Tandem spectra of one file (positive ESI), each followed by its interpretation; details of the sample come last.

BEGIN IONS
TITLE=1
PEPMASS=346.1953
86.0946 29 C5H12N+
116.0729 22
118.0866 68 C5H12NO2+
173.1240 16
183.1123 39 C9H15N2O2+
201.1237 100 C9H17N2O3+
211.1075 35 C10H15N2O3+
215.1381 31 C10H19N2O3+
229.1180 92 C10H17N2O4+
244.1264 16 C10H18N3O4+
262.1406 37
328.1907 23
344.1808 29
346.1979 55 precursor
END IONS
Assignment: Tentatively Glu-Val-Val, CC(C)C(NC(=O)C(NC(=O)C(N)CCC(=O)O)C(C)C)C(=O)O or a related isomer (C15H27N3O6, [M+H]+). (p = 0.50). RT = 1.1 min.
Ranked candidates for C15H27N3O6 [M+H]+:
Glu-Val-Val, CC(C)C(NC(=O)C(NC(=O)C(N)CCC(=O)O)C(C)C)C(=O)O 36%
other 64%

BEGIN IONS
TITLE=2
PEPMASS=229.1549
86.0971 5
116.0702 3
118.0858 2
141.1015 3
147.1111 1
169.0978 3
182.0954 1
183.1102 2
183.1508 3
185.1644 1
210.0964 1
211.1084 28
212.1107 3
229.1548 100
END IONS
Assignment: C11H21N2O3+; most likely C11H20N2O3 as [M+H]+. No structure assigned. RT = 0.8 min

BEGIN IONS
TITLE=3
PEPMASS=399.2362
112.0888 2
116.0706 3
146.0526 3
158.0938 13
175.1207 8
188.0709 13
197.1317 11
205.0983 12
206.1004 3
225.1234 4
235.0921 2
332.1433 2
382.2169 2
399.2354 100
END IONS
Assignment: Small ions: 116.0706 C5H10NO2+. No confident formula. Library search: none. RT = 1.1 min

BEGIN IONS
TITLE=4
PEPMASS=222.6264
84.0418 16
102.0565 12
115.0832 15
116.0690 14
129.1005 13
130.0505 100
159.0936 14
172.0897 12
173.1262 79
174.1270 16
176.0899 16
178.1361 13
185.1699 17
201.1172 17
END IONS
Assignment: No confident formula. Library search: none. RT = 1.1 min

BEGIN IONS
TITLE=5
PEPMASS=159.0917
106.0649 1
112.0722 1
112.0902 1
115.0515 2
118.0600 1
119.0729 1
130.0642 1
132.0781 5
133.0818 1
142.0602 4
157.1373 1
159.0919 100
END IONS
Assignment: The ion is C10H11N2+. A better scan would help confirm this. RT = 1.0 min

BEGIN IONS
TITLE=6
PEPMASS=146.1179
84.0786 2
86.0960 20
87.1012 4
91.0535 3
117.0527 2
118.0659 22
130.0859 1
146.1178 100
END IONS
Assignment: The ion is C7H16NO2+. RT = 0.9 min

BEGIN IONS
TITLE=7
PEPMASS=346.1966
86.0962 30 C5H12N+
110.0697 27 C5H8N3+
118.0838 66
183.1117 50 C9H15N2O2+
201.1243 80 C9H17N2O3+
202.1264 23
211.1049 29
215.1402 32 C10H19N2O3+
229.1194 99 C10H17N2O4+
244.1302 24 C10H18N3O4+
247.1316 25
328.1832 48 C15H26N3O5+ (H2O lost)
344.1836 61
346.1972 100 precursor
END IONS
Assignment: Tentatively Glu-Val-Val, CC(C)C(NC(=O)C(NC(=O)C(N)CCC(=O)O)C(C)C)C(=O)O or a related isomer (C15H27N3O6, [M+H]+). (p = 0.51). RT = 1.1 min.
Ranked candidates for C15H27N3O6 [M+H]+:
Glu-Val-Val, CC(C)C(NC(=O)C(NC(=O)C(N)CCC(=O)O)C(C)C)C(=O)O 36%
other 64%

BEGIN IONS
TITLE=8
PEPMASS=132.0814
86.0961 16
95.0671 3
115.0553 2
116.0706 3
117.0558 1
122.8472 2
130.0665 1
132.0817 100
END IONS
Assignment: The ion is C9H10N+. A better scan would help confirm this. RT = 1.1 min

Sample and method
Organism or sample type: Staphylococcus pasteuri
Acquired on: maXis
Study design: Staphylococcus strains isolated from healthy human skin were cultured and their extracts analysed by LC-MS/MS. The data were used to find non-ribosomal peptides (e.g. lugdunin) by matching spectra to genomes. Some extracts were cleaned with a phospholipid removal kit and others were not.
Sample metadata: material: bacterial culture supernatant extract; setting: healthy human skin isolate; medium: Tryptic Soy Broth; extract: methanol
Project: Staphylococcus healthy skin isolates
